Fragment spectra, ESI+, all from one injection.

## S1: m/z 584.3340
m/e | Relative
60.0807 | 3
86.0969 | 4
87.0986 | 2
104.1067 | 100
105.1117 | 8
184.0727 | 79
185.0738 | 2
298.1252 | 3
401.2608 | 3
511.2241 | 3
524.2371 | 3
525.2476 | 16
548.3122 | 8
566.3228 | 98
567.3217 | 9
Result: Ion C30H51NO8P+, likely [M+H]+ of C30H50NO8P; structure open. Class: Glycerophospholipids.
Annotated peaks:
566.3228: C30H49NO7P+
548.3122: C30H47NO6P+
184.0727: C5H15NO4P+
104.1067: C5H14NO+

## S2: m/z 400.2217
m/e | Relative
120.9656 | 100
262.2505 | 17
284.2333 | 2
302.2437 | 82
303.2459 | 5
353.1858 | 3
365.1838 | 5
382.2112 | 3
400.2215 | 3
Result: Ion formula C18H36NNaO5P+; adduct and structure open. Much of the strong signal is not assigned to this ion.

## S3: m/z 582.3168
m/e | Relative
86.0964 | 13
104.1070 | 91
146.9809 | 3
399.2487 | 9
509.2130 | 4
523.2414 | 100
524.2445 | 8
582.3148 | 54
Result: A weak lead: PC 20:3, C28H50NO8P, [M+Na]+.
Annotated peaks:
582.3148: C28H50NNaO8P+ (precursor)
523.2414: C25H41NaO8P+
104.1070: C5H14NO+
86.0964: C5H12N+

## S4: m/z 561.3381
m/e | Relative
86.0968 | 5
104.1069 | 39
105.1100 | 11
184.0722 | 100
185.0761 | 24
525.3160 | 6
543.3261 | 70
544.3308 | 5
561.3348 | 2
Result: Probably LPC 20:4;O, C28H50NO8P, as [M+H]+. The selected precursor is its M+1 isotope peak.

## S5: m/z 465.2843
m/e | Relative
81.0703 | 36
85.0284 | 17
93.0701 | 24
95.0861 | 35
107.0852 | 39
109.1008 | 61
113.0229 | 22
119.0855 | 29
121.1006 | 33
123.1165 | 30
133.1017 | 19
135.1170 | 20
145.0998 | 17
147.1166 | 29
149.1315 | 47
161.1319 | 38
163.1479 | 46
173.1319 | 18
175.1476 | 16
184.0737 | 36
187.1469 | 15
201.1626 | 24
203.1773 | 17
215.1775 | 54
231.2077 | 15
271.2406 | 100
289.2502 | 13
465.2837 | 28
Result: Neutral losses: C6H8O6 to 289.2502. Fragments with one fitting formula: 163.1479 C12H19+, 147.1166 C11H15+, 135.1170 C10H15+, 133.1017 C10H13+, 119.0855 C9H11+, 95.0861 C7H11+, 93.0701 C7H9+, 85.0284 C4H5O2+, 81.0703 C6H9+. Formula candidates: C26H41O7+, score 0.47. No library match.

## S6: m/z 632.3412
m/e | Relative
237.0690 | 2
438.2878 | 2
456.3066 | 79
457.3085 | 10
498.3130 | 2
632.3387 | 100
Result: Tentatively CC(CCC(=O)NCC(=O)O)C1CCC2C3CCC4CC(OC5OC(C(=O)O)C(O)C(O)C5O)CCC4(C)C3CCC12C or a related isomer (C32H51NO10, [M+Na]+). Class: Steroids and steroid derivatives.
Candidates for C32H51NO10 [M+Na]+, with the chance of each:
CC(CCC(=O)NCC(=O)O)C1CCC2C3CCC4CC(OC5OC(C(=O)O)C(O)C(O)C5O)CCC4(C)C3CCC12C (40%)
none of these (60%)
Annotated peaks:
632.3387: C32H51NNaO10+ (precursor)
456.3066: C26H43NNaO4+

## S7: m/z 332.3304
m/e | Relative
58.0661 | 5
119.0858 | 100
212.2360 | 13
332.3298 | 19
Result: Likely dodecyl-[(4-ethylphenyl)methyl]-dimethylazanium, CCCCCCCCCCCC[N+](C)(C)Cc1ccc(CC)cc1 or a close isomer (C23H42N, [M]+). Class: Benzene and substituted derivatives.
Candidates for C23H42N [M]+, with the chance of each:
dodecyl-[(4-ethylphenyl)methyl]-dimethylazanium, CCCCCCCCCCCC[N+](C)(C)Cc1ccc(CC)cc1 (72%)
none of these (28%)
Annotated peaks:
332.3298: C23H42N+ (precursor)
212.2360: C14H30N+
119.0858: C9H11+
58.0661: C3H8N+

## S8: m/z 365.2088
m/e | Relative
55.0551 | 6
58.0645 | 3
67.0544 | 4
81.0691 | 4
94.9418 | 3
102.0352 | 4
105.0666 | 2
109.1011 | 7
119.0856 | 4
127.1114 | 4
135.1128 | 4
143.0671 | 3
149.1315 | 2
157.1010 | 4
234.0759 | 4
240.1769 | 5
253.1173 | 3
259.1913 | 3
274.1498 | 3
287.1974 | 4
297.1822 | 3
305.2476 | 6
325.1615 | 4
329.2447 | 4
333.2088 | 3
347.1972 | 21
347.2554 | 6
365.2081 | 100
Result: Neutral losses: H2O to 347.1972. Fragments with one fitting formula: 157.1010 C12H13+, 119.0856 C9H11+, 109.1011 C8H13+, 67.0544 C5H7+, 58.0645 C3H8N+, 55.0551 C4H7+. No confident formula. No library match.

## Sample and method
Organism or sample type: Homo sapiens
MS platform: 6545 Q-TOF LC/MS
Project: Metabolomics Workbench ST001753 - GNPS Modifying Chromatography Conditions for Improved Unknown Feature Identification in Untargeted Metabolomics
Keywords: GNPS
